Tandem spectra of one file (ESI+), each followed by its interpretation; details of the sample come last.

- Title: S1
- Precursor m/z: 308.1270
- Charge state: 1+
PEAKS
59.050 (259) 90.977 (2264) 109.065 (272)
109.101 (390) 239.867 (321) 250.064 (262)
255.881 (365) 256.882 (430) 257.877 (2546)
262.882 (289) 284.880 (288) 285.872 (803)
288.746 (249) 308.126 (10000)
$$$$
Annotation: Tentative composition C17H19NNaO3+. This ion alone may not settle the call. RT = 4.6 min

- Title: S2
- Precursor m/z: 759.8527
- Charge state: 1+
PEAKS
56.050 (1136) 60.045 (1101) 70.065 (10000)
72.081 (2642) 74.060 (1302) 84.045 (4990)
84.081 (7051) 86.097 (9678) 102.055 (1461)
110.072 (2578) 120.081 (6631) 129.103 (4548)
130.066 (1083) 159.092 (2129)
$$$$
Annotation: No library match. Formula: undetermined. Low-mass fragments fit 159.092 C10H11N2+, 130.066 C9H8N+, 129.103 C6H13N2O+, 120.081 C8H10N+, 110.072 C5H8N3+, 102.055 C4H8NO2+, 86.097 C5H12N+, 84.081 C5H10N+, 84.045 C4H6NO+, 74.060 C3H8NO+, 72.081 C4H10N+, 70.065 C4H8N+, 60.045 C2H6NO+, 56.050 C3H6N+. RT = 4.9 min

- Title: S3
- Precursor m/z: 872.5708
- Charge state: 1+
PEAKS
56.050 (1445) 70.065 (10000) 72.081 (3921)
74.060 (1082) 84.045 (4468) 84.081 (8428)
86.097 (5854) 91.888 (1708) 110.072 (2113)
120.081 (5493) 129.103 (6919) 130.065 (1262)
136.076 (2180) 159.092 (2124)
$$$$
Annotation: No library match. Formula: undetermined. Low-mass fragments fit 159.092 C10H11N2+, 136.076 C8H10NO+, 130.065 C9H8N+, 129.103 C6H13N2O+, 120.081 C8H10N+, 110.072 C5H8N3+, 86.097 C5H12N+, 84.081 C5H10N+, 84.045 C4H6NO+, 74.060 C3H8NO+, 72.081 C4H10N+, 70.065 C4H8N+, 56.050 C3H6N+. RT = 5.2 min

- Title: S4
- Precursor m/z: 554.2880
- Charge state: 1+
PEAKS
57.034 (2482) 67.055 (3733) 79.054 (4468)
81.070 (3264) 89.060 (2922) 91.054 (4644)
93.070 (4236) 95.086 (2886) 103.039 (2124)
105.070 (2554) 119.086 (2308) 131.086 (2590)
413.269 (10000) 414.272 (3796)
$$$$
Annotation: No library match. Formula: undetermined. Losses from the precursor: C2H8NO4P to 413.269. Low-mass fragments fit 131.086 C10H11+, 119.086 C9H11+, 105.070 C8H9+, 103.039 C4H7O3+, 95.086 C7H11+, 93.070 C7H9+, 91.054 C7H7+, 89.060 C4H9O2+, 81.070 C6H9+, 79.054 C6H7+, 67.055 C5H7+, 57.034 C3H5O+. RT = 5.2 min

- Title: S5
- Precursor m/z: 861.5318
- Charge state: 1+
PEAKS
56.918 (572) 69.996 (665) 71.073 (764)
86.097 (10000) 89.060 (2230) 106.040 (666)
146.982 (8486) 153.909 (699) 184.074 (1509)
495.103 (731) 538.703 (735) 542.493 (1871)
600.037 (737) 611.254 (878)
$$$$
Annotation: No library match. Formula: undetermined. Low-mass fragments fit 89.060 C4H9O2+, 86.097 C5H12N+. RT = 6.3 min

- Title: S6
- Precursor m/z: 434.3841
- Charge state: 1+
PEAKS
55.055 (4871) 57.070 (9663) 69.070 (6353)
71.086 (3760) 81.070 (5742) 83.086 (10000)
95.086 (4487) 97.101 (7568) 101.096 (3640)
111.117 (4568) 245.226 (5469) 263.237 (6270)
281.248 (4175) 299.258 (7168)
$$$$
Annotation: Tentative composition C24H52NO5+. This ion alone may not settle the call. Confidence 0.76. RT = 6.4 min.
Assigned peaks: 55.055: C4H7+; 57.070: C4H9+; 69.070: C5H9+; 71.086: C5H11+; 81.070: C6H9+; 83.086: C6H11+; 95.086: C7H11+; 97.101: C7H13+; 101.096: C6H13O+; 111.117: C8H15+

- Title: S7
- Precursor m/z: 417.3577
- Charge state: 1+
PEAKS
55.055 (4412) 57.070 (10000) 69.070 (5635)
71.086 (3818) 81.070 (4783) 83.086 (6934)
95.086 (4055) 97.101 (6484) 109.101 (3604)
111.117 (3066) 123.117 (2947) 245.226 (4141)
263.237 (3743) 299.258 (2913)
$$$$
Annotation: Tentative composition C24H49O5+. This ion alone may not settle the call. Confidence 0.60. RT = 6.5 min.
Assigned peaks: 55.055: C4H7+; 57.070: C4H9+; 69.070: C5H9+; 71.086: C5H11+; 81.070: C6H9+; 83.086: C6H11+; 95.086: C7H11+; 97.101: C7H13+; 109.101: C8H13+; 111.117: C8H15+; 123.117: C9H15+; 299.258: C18H35O3+

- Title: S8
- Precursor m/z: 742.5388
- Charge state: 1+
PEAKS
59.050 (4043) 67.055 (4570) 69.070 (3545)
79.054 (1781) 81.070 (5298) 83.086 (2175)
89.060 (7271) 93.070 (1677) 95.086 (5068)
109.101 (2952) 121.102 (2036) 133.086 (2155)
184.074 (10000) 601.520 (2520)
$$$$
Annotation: Tentative composition C41H77NO8P+. Likely class: Glycerophospholipids. Confidence 0.86. RT = 6.5 min.
Assigned peaks: 59.050: C3H7O+; 67.055: C5H7+; 69.070: C5H9+; 79.054: C6H7+; 81.070: C6H9+; 83.086: C6H11+; 93.070: C7H9+; 95.086: C7H11+; 109.101: C8H13+; 121.102: C9H13+; 184.074: C5H15NO4P+; 601.520: C39H69O4+

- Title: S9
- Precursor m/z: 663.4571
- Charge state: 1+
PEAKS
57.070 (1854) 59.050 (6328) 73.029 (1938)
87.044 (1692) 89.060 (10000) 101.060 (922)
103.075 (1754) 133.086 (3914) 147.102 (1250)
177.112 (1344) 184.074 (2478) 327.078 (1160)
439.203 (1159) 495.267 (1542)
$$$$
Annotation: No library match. Formula: undetermined. Low-mass fragments fit 147.102 C7H15O3+, 133.086 C6H13O3+, 103.075 C5H11O2+, 101.060 C5H9O2+, 89.060 C4H9O2+, 87.044 C4H7O2+, 73.029 C3H5O2+, 59.050 C3H7O+, 57.070 C4H9+. RT = 6.5 min

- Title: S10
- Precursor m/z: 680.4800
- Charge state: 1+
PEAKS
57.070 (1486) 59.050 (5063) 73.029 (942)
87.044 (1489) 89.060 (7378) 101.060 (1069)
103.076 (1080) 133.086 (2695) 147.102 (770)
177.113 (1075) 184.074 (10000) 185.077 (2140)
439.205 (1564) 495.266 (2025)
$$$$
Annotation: Tentative composition C42H67NO4P+. The call may need more than this one scan. Confidence 0.55. RT = 6.6 min.
Assigned peaks: 57.070: C4H9+; 59.050: C3H7O+; 184.074: C5H15NO4P+; 439.205: C26H32O4P+; 495.266: C30H40O4P+

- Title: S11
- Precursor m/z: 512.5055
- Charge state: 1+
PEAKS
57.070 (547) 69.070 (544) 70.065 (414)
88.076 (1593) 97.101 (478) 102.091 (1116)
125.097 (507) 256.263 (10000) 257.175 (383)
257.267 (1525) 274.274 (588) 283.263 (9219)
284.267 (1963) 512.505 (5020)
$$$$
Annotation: Tentative composition C32H66NO3+. This scan alone may not settle the call. Confidence 0.81. RT = 6.6 min.
Assigned peaks: 57.070: C4H9+; 69.070: C5H9+; 70.065: C4H8N+; 88.076: C4H10NO+; 97.101: C7H13+; 102.091: C5H12NO+; 125.097: C8H13O+; 256.263: C16H34NO+; 274.274: C16H36NO2+; 283.263: C18H35O2+; 512.505: C32H66NO3+ (precursor)

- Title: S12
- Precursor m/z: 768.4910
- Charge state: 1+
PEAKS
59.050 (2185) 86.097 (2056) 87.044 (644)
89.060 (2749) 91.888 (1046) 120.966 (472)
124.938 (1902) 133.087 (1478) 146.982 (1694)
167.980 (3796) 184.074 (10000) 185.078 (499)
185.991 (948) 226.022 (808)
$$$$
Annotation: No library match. Formula: undetermined. Low-mass fragments fit 133.087 C6H13O3+, 89.060 C4H9O2+, 87.044 C4H7O2+, 86.097 C5H12N+, 59.050 C3H7O+. RT = 6.8 min

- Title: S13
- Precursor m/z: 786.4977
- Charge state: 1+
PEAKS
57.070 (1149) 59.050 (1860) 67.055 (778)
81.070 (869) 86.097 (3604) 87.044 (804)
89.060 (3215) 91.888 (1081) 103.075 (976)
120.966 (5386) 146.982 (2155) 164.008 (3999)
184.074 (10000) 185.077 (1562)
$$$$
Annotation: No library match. Formula: undetermined. Low-mass fragments fit 103.075 C5H11O2+, 89.060 C4H9O2+, 87.044 C4H7O2+, 86.097 C5H12N+, 81.070 C6H9+, 67.055 C5H7+, 59.050 C3H7O+, 57.070 C4H9+. RT = 6.8 min

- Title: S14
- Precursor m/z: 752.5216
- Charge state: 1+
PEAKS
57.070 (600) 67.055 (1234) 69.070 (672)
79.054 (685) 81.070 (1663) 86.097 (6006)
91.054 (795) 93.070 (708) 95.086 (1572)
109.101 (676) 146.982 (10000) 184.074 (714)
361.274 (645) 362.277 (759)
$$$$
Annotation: Likely the lipid PC 32:2 (C40H76NO8P, [M+Na]+). Confidence 0.72. RT = 7.0 min.
Assigned peaks: 57.070: C4H9+; 67.055: C5H7+; 69.070: C5H9+; 79.054: C6H7+; 81.070: C6H9+; 86.097: C5H12N+; 91.054: C7H7+; 93.070: C7H9+; 95.086: C7H11+; 109.101: C8H13+; 146.982: C2H5NaO4P+; 361.274: C23H37O3+

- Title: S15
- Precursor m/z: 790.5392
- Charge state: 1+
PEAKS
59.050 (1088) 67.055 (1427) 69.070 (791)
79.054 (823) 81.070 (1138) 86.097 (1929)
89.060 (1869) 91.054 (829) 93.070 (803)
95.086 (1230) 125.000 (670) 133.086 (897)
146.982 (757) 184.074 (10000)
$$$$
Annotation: Tentative composition C45H77NO8P+. RT = 7.1 min.
Assigned peaks: 59.050: C3H7O+; 67.055: C5H7+; 69.070: C5H9+; 79.054: C6H7+; 81.070: C6H9+; 86.097: C5H12N+; 91.054: C7H7+; 93.070: C7H9+; 95.086: C7H11+; 125.000: C2H6O4P+; 184.074: C5H15NO4P+

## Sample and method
Organism or sample type: Homo sapiens
Acquired on: Q Exactive
Study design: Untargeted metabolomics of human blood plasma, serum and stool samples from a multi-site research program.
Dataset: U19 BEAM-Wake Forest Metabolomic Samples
